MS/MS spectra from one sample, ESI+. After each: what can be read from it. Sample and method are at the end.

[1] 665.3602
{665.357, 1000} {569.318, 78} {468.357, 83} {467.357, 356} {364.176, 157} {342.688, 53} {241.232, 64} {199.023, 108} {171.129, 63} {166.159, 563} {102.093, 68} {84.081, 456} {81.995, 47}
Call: Fragments with one fitting formula: 166.159 C11H20N+, 84.081 C5H10N+. Formula: undetermined. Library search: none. Retention 2.0 min.

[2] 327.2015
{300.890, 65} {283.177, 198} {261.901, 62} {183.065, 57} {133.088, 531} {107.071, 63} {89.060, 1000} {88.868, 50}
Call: C14H30O8, seen as [M+H]+; assigned to heptaethylene glycol, OCCOCCOCCOCCOCCOCCOCCO. A better scan would help confirm this. Retention 1.8 min.
Structure candidates for C14H30O8 [M+H]+, most likely first: heptaethylene glycol, OCCOCCOCCOCCOCCOCCOCCO (91%); not listed (9%)
Peak assignments: 89.060 C4H9O2+; 107.071 C4H11O3+

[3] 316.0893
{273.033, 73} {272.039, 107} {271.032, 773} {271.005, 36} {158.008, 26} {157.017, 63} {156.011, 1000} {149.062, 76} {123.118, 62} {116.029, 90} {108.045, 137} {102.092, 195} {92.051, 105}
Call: Losses from the precursor: C2H7N to 271.032. Fragments with one fitting formula: 108.045 C6H6NO+, 102.092 C5H12NO+. Formula: undetermined. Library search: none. Retention 2.2 min.

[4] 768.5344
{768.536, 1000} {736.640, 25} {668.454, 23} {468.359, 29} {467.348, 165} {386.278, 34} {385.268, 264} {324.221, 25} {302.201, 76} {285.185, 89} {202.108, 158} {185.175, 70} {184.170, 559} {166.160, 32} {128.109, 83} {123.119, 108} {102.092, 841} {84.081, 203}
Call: Fragments with one fitting formula: 102.092 C5H12NO+, 84.081 C5H10N+. Formula: undetermined. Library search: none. Retention 2.2 min.

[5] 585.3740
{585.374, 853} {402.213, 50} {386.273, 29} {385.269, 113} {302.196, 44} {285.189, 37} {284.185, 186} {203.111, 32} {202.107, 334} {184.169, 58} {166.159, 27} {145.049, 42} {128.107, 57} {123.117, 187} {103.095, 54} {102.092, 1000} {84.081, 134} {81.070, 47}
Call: Best ion formula, uncertain: C30H53N2O9+. Retention 1.9 min.
Structure candidates for C30H52N2O9 [M+H]+, most likely first: CC1(C)CC(OC(=O)CCC(=O)OC2CC(C)(C)N(CCOC(=O)CCC(=O)O)C(C)(C)C2)CC(C)(C)N1CCO (in silico) (10%); not listed (90%)
Peak assignments: 81.070 C6H9+; 84.081 C5H10N+; 102.092 C5H12NO+; 123.117 C9H15+; 128.107 C7H14NO+; 145.049 C6H9O4+; 184.169 C11H22NO+; 202.107 C9H16NO4+; 284.185 C15H26NO4+; 302.196 C15H28NO5+; 385.269 C20H37N2O5+; 402.213 C19H32NO8+; 585.374 precursor

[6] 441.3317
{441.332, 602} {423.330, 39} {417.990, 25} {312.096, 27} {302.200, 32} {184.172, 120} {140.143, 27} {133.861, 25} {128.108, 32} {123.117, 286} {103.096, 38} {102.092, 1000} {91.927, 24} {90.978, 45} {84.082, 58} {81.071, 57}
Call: C24H45N2O5+; most likely C24H44N2O5 as [M+H]+. No structure assigned. Retention 2.3 min.
Structure candidates for C24H44N2O5 [M+H]+, most likely first: CC1(C)CC(OC(=O)CCC(=O)OC2CC(C)(C)N(CCO)C(C)(C)C2)CC(C)(C)N1 (in silico) (16%); not listed (84%)
Peak assignments: 81.071 C6H9+; 84.082 C5H10N+; 102.092 C5H12NO+; 123.117 C9H15+; 441.332 precursor

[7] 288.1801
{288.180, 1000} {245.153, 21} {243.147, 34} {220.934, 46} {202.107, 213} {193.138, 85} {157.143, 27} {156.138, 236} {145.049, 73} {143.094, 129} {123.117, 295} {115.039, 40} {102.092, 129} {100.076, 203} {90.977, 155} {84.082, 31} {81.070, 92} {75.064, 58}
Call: C14H26NO5+; most likely C14H25NO5 as [M+H]+. No structure assigned. A better scan would help confirm this. Retention 2.4 min.
Peak assignments: 81.070 C6H9+; 100.076 C5H10NO+; 102.092 C5H12NO+; 115.039 C5H7O3+; 123.117 C9H15+; 145.049 C6H9O4+; 156.138 C9H18NO+; 202.107 C9H16NO4+ loss of C5H10O; 288.180 precursor

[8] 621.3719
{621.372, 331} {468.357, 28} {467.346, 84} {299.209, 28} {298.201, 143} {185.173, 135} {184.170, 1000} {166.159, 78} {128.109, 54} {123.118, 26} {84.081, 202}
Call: Fragments with one fitting formula: 166.159 C11H20N+, 84.081 C5H10N+. Formula: undetermined. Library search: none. Retention 2.1 min.

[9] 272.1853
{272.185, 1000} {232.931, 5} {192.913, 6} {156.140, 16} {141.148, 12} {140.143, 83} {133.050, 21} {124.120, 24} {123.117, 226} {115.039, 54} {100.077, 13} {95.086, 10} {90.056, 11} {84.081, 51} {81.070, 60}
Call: Tentatively COC(=O)CCC(=O)OC1CC(C)(C)NC(C)(C)C1 or a related isomer (C14H25NO4, [M+H]+). Retention 1.9 min.
Structure candidates for C14H25NO4 [M+H]+, most likely first: COC(=O)CCC(=O)OC1CC(C)(C)NC(C)(C)C1 (25%); CC1(C)CC(OC(=O)CCCC(=O)O)CC(C)(C)N1 (25%); not listed (50%)
Peak assignments: 81.070 C6H9+; 84.081 C5H10N+; 90.056 C3H8NO2+; 95.086 C7H11+; 115.039 C5H7O3+; 123.117 C9H15+; 133.050 C5H9O4+; 140.143 C9H18N+; 272.185 precursor

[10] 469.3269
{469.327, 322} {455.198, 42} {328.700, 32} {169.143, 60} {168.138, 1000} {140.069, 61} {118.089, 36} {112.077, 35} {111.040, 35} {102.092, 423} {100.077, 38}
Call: Fragments with one fitting formula: 102.092 C5H12NO+. Candidate ion formulas, none certain: C25H45N2O6+, score 0.49. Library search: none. Retention 2.0 min.

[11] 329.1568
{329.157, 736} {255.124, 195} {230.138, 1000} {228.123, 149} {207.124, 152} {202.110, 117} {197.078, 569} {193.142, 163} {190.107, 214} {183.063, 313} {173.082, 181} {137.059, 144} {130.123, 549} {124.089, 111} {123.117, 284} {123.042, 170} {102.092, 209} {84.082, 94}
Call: Fragments with one fitting formula: 123.117 C9H15+, 102.092 C5H12NO+. Formula: undetermined. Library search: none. Retention 2.1 min.

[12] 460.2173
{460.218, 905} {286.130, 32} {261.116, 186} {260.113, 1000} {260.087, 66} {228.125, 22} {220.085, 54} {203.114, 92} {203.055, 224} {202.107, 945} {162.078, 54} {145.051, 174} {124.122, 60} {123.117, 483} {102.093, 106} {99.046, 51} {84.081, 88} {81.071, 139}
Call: Best ion formula, uncertain: C21H34NO10+. Retention 2.0 min.
Structure candidates for C21H33NO10 [M+H]+, most likely first: CC1(C)CC(OC(=O)CCC(=O)O)CC(C)(C)N1CCOC(=O)CCC(=O)OCC(=O)O (in silico) (11%); not listed (89%)
Peak assignments: 81.071 C6H9+; 84.081 C5H10N+; 123.117 C9H15+; 202.107 C9H16NO4+; 203.055 C8H11O6+; 260.113 C11H18NO6+; 460.218 precursor

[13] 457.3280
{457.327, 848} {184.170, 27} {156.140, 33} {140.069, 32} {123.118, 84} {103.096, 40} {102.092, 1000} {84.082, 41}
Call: Fragments with one fitting formula: 102.092 C5H12NO+. Candidate ion formulas, none certain: C24H45N2O6+, score 0.11. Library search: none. Retention 2.1 min.

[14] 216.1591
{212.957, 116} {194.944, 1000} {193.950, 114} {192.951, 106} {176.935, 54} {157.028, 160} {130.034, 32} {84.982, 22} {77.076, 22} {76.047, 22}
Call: Best ion formula, uncertain: C11H22NO3+. A better scan would help confirm this. Much of the strong signal is not assigned to this ion. Retention 2.1 min.

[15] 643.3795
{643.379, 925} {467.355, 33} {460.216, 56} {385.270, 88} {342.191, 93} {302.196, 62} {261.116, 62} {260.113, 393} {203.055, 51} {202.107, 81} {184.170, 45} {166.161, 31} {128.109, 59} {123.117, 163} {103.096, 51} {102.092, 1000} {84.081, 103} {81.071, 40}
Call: Fragments with one fitting formula: 123.117 C9H15+, 102.092 C5H12NO+, 84.081 C5H10N+. Candidate ion formulas, none certain: C32H55N2O11+, score 0.10. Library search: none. Retention 2.1 min.

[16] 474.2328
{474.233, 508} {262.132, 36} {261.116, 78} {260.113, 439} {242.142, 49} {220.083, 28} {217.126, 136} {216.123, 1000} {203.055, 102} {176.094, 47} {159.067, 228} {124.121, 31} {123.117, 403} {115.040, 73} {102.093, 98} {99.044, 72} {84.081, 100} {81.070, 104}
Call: Best ion formula, uncertain: C22H36NO10+. Retention 2.3 min.
Peak assignments: 81.070 C6H9+; 84.081 C5H10N+; 99.044 C5H7O2+; 123.117 C9H15+; 159.067 C10H9NO+•; 203.055 C8H11O6+; 216.123 C10H18NO4+; 260.113 C11H18NO6+; 474.233 precursor

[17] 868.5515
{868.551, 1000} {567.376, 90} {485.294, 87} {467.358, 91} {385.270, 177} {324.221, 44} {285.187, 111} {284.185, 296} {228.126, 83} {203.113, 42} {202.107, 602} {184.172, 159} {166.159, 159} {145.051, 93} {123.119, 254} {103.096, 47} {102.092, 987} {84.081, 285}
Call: Fragments with one fitting formula: 166.159 C11H20N+, 102.092 C5H12NO+, 84.081 C5H10N+. Formula: undetermined. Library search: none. Retention 2.4 min.

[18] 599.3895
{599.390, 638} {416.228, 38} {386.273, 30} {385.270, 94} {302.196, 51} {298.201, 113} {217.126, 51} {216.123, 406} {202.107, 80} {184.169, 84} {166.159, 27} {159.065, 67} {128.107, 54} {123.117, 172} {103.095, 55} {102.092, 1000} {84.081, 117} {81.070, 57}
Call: Fragments with one fitting formula: 123.117 C9H15+, 102.092 C5H12NO+, 84.081 C5H10N+, 81.070 C6H9+. Candidate ion formulas, none certain: C31H55N2O9+, score 0.38. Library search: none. Retention 2.2 min.

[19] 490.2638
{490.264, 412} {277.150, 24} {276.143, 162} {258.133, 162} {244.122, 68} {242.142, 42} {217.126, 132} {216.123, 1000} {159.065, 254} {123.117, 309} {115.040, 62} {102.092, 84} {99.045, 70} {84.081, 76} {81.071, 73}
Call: Fragments with one fitting formula: 123.117 C9H15+, 102.092 C5H12NO+, 84.081 C5H10N+, 81.071 C6H9+. Formula: undetermined. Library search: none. Retention 2.4 min.

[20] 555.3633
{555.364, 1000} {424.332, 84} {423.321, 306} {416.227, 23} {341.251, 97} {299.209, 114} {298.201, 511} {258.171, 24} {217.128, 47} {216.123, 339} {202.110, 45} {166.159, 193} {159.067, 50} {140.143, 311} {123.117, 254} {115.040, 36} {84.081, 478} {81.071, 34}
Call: C29H51N2O8+; most likely C29H50N2O8 as [M+H]+. No structure assigned. Retention 2.3 min.
Peak assignments: 81.071 C6H9+; 84.081 C5H10N+; 123.117 C9H15+; 140.143 C9H18N+; 166.159 C11H20N+; 216.123 C10H18NO4+; 258.171 C13H24NO4+; 298.201 C16H28NO4+; 416.227 C20H34NO8+; 423.321 C24H43N2O4+; 424.332 C24H44N2O4+•; 555.364 precursor

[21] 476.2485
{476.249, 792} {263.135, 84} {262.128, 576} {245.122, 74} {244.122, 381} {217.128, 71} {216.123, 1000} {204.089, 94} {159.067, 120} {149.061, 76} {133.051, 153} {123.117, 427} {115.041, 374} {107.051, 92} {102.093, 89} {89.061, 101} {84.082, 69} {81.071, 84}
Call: Best ion formula, uncertain: C22H38NO10+. This spectrum alone may not be enough to confirm it. Retention 2.2 min.
Peak assignments: 81.071 C6H9+; 89.061 C4H9O2+; 123.117 C9H15+; 133.051 C5H9O4+; 159.067 C7H11O4+; 216.123 C10H18NO4+; 262.128 C11H20NO6+; 476.249 precursor

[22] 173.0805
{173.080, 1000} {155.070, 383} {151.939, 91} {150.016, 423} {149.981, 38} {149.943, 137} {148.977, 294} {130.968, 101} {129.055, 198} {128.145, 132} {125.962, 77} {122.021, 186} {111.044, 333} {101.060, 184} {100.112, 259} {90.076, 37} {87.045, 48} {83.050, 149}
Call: Composition C8H13O4+; not identified further. Possibly formed in the source. Retention 2.4 min.

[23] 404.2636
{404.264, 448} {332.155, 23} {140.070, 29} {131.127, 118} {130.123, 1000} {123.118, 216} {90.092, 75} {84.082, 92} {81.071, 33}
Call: Candidate ion formulas, none certain: C20H38NO7+, score 0.09. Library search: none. Retention 2.3 min.

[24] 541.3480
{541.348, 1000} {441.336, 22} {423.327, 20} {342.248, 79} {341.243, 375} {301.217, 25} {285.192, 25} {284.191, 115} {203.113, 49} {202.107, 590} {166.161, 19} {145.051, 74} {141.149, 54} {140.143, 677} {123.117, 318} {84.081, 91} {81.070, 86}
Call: Best ion formula, uncertain: C28H49N2O8+. Retention 2.0 min.
Peak assignments: 81.070 C6H9+; 84.081 C5H10N+; 123.117 C9H15+; 140.143 C9H18N+; 202.107 C9H16NO4+; 341.243 C18H33N2O4+; 541.348 precursor

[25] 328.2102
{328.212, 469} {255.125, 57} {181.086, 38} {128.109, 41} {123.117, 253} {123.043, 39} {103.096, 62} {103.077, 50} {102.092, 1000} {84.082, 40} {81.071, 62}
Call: Fragments with one fitting formula: 123.117 C9H15+, 102.092 C5H12NO+. Candidate ion formulas, none certain: C17H30NO5+, score 0.15. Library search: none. Retention 2.3 min.

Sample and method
Sample origin: Homo sapiens
MS platform: Q Exactive
Preparation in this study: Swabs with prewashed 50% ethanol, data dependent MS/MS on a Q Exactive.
Extract: 50% ethanol swab
Material: skin or object surface swab
Data set: MS Group 4 Person 4.1 through 4.4
Accession: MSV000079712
